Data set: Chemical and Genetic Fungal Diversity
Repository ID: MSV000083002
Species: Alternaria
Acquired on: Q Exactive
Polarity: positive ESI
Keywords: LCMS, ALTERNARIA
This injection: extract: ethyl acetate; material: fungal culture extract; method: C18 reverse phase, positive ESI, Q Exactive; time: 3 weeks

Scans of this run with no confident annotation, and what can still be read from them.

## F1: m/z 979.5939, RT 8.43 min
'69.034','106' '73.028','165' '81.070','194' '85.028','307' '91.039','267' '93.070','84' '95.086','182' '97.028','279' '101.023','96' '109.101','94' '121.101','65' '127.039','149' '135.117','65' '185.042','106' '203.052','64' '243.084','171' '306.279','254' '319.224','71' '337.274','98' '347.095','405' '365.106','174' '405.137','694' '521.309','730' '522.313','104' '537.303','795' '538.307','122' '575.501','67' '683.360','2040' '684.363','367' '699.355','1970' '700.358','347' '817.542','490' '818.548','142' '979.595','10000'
Precursor loses C6H10O5 to 817.542. By mass alone: 127.039 C6H7O3+, 97.028 C5H5O2+, 95.086 C7H11+, 91.039 C3H7O3+, 85.028 C4H5O2+, 81.070 C6H9+, 73.028 C3H5O2+, 69.034 C4H5O+.

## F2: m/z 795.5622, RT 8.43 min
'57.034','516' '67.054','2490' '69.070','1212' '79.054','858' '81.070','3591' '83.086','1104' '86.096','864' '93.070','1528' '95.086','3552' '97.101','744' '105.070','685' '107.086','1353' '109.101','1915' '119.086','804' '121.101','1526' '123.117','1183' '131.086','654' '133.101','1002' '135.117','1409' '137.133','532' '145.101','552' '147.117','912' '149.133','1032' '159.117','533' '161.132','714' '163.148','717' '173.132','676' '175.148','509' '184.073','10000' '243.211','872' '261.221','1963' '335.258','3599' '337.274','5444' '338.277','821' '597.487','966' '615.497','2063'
Precursor loses C6H12O6 to 615.497. By mass alone: 173.132 C13H17+, 163.148 C12H19+, 161.132 C12H17+, 159.117 C12H15+, 149.133 C11H17+, 147.117 C11H15+, 145.101 C11H13+, 137.133 C10H17+, 135.117 C10H15+, 133.101 C10H13+, 131.086 C10H11+, 123.117 C9H15+, 119.086 C9H11+, 109.101 C8H13+, 107.086 C8H11+, 105.070 C8H9+, 97.101 C7H13+, 95.086 C7H11+, 93.070 C7H9+, 86.096 C5H12N+, 83.086 C6H11+, 81.070 C6H9+, 79.054 C6H7+, 69.070 C5H9+, 67.054 C5H7+, 57.034 C3H5O+.

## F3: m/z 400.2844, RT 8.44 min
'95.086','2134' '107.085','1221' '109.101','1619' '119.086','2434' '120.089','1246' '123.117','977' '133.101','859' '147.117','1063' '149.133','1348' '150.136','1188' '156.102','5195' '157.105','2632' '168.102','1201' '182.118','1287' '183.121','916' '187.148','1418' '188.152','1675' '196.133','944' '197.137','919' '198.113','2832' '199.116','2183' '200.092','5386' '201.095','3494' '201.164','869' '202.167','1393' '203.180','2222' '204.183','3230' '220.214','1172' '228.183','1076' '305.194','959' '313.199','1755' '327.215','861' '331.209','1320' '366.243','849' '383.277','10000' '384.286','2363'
Composition C25H38NO3+; not identified further. A better scan would help confirm this. Some main peaks are unassigned, so the spectrum may be mixed.
